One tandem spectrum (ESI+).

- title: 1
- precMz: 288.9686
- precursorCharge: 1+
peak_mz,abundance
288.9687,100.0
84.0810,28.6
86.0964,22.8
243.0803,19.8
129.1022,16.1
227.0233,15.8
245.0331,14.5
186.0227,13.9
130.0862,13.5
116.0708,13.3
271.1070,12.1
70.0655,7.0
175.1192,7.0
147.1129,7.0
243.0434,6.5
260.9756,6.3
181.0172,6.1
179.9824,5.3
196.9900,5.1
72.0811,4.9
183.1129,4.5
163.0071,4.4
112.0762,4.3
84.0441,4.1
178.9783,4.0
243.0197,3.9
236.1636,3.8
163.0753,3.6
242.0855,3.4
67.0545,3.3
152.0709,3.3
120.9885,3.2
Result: Fragments with one fitting formula: 86.0964 C5H12N+, 84.0810 C5H10N+, 84.0441 C4H6NO+, 72.0811 C4H10N+, 70.0655 C4H8N+, 67.0545 C5H7+. Often a marker: 86.0964 (leucine or isoleucine immonium), 84.0810 (lysine or pipecolate immonium), 70.0655 (proline immonium); isomers are possible. Eluted at 0.7 min.

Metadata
Species: Mus musculus
Instrument: Q Exactive
Sample: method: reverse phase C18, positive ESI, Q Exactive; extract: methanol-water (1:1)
Dataset: ABX 3D Mouse Plates 1-16
Repository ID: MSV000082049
